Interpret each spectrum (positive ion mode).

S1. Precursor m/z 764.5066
60.0815 (8)(C3H10N+)  71.0735 (3)  86.0969 (40)(C5H12N+)  124.9998 (29)(C2H6O4P+)  184.0731 (100)(C5H15NO4P+)
714.4696 (11)(C38H69NO9P+ (CH6O2 lost))
Call: C39H75NO11P+; most likely C39H74NO11P as [M+H]+. No structure assigned. Energy setting: 27.5.
Chance of each structure for C39H74NO11P [M+H]+: CCCCCCCOC(=O)CCCCCCC(=O)CCC(COP(=O)([O-])OCC[N+](C)(C)C)OC(=O)CCCCCCC(=O)OCCCCCCC, p=0.48 | not listed, p=0.52

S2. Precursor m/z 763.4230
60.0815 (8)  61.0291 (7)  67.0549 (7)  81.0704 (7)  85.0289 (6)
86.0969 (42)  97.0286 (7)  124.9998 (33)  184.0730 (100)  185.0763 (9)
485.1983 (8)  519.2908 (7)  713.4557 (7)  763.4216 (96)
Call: Fragments with one fitting formula: 97.0286 C5H5O2+, 86.0969 C5H12N+, 85.0289 C4H5O2+, 81.0704 C6H9+, 67.0549 C5H7+. Energy setting: 27.5.

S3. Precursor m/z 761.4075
61.0292 (6)(C2H5O2+)  67.0549 (4)(C5H7+)  69.0705 (4)(C5H9+)  81.0339 (4)(C5H5O+)  81.0704 (6)(C6H9+)
85.0289 (6)(C4H5O2+)  91.0546 (6)(C7H7+)  93.0703 (4)(C7H9+)  97.0286 (5)(C5H5O2+)  105.0703 (5)(C8H9+)
315.1929 (6)(C18H28NaO3+)  469.2036 (12)(C21H34NaO10+)  533.2704 (6)  761.4072 (100)(C39H62NaO13+ precursor)
Call: Best ion formula, uncertain: C39H62NaO13+. Energy setting: 27.5.

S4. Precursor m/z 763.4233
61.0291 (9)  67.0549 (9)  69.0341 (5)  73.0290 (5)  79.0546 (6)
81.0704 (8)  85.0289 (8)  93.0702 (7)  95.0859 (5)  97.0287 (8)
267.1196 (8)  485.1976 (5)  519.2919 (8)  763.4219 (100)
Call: Fragments with one fitting formula: 97.0287 C5H5O2+, 95.0859 C7H11+, 93.0702 C7H9+, 85.0289 C4H5O2+, 81.0704 C6H9+, 79.0546 C6H7+, 73.0290 C3H5O2+, 69.0341 C4H5O+, 67.0549 C5H7+. Energy setting: 27.5.

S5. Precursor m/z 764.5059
60.0815 (10)(C3H10N+)  71.0735 (5)  86.0968 (52)(C5H12N+)  98.9845 (5)(H4O4P+)  124.9997 (34)(C2H6O4P+)
184.0729 (100)(C5H15NO4P+)  764.5056 (14)(C39H75NO11P+ precursor)
Call: Best ion formula, uncertain: C39H75NO11P+. Energy setting: 27.5.

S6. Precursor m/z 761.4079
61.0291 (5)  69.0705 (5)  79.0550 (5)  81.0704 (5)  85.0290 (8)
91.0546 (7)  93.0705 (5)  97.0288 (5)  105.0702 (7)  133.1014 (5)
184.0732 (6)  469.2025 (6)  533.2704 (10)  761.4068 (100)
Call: Fragments with one fitting formula: 133.1014 C10H13+, 105.0702 C8H9+, 97.0288 C5H5O2+, 93.0705 C7H9+, 91.0546 C7H7+, 85.0290 C4H5O2+, 81.0704 C6H9+, 69.0705 C5H9+. Commonly read as 91.0546 (benzyl or tropylium), though other structures fit. Energy setting: 27.5.

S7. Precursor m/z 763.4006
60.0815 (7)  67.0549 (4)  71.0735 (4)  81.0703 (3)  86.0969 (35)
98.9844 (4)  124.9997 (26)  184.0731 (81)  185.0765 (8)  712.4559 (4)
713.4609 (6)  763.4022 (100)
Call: Fragments with one fitting formula: 86.0969 C5H12N+, 60.0815 C3H10N+. Energy setting: 27.5.

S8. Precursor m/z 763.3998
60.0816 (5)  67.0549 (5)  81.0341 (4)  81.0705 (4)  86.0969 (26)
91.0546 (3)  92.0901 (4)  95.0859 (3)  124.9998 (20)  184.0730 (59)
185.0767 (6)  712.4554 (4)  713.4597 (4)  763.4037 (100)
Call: Fragments with one fitting formula: 95.0859 C7H11+, 86.0969 C5H12N+, 81.0705 C6H9+, 81.0341 C5H5O+, 67.0549 C5H7+. Energy setting: 27.5.

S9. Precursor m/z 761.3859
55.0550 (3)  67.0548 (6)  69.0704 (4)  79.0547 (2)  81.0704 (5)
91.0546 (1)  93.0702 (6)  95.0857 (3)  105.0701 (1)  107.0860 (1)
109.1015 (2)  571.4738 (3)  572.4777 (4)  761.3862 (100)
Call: Fragments with one fitting formula: 109.1015 C8H13+, 107.0860 C8H11+, 105.0701 C8H9+, 95.0857 C7H11+, 93.0702 C7H9+, 91.0546 C7H7+, 81.0704 C6H9+, 79.0547 C6H7+, 69.0704 C5H9+, 67.0548 C5H7+. Commonly read as 91.0546 (benzyl or tropylium), though other structures fit. Energy setting: 27.5.

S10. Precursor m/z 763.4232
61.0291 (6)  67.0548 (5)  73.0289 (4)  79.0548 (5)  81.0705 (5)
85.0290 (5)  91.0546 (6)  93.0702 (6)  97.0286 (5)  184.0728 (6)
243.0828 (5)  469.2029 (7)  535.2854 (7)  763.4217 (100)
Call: Fragments with one fitting formula: 97.0286 C5H5O2+, 93.0702 C7H9+, 91.0546 C7H7+, 85.0290 C4H5O2+, 81.0705 C6H9+, 79.0548 C6H7+, 73.0289 C3H5O2+, 67.0548 C5H7+. Commonly read as 91.0546 (benzyl or tropylium), though other structures fit. Energy setting: 27.5.

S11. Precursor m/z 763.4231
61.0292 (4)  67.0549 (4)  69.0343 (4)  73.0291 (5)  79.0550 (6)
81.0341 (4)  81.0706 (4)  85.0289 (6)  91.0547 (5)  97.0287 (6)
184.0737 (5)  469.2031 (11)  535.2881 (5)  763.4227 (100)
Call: Fragments with one fitting formula: 97.0287 C5H5O2+, 91.0547 C7H7+, 85.0289 C4H5O2+, 81.0706 C6H9+, 81.0341 C5H5O+, 73.0291 C3H5O2+, 67.0549 C5H7+. Commonly read as 91.0547 (benzyl or tropylium), though other structures fit. Energy setting: 27.5.

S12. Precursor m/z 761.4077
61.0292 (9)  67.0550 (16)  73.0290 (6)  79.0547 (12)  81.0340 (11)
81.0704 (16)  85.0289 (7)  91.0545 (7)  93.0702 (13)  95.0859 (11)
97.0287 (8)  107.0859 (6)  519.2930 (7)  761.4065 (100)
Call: Fragments with one fitting formula: 107.0859 C8H11+, 97.0287 C5H5O2+, 95.0859 C7H11+, 93.0702 C7H9+, 91.0545 C7H7+, 85.0289 C4H5O2+, 81.0704 C6H9+, 81.0340 C5H5O+, 79.0547 C6H7+, 73.0290 C3H5O2+. Commonly read as 91.0545 (benzyl or tropylium), though other structures fit. Energy setting: 27.5.

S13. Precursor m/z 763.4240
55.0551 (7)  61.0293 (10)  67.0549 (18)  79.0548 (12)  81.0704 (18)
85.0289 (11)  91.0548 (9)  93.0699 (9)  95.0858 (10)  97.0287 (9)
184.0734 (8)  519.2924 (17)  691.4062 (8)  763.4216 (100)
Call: Fragments with one fitting formula: 97.0287 C5H5O2+, 95.0858 C7H11+, 93.0699 C7H9+, 91.0548 C7H7+, 85.0289 C4H5O2+, 81.0704 C6H9+, 79.0548 C6H7+, 67.0549 C5H7+. Commonly read as 91.0548 (benzyl or tropylium), though other structures fit. Energy setting: 27.5.

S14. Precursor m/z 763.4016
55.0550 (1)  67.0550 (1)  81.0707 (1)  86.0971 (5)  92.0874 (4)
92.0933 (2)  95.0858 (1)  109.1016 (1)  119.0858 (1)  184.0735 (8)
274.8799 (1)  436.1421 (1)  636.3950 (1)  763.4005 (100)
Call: Fragments with one fitting formula: 119.0858 C9H11+, 109.1016 C8H13+, 95.0858 C7H11+, 86.0971 C5H12N+. Energy setting: 27.5.

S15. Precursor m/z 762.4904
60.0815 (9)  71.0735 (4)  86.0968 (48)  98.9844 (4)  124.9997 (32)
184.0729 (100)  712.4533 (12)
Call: Fragments with one fitting formula: 86.0968 C5H12N+, 60.0815 C3H10N+. Energy setting: 27.5.

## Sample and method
Source given for the study: Prunus persica
Acquired on: Q Exactive
Title: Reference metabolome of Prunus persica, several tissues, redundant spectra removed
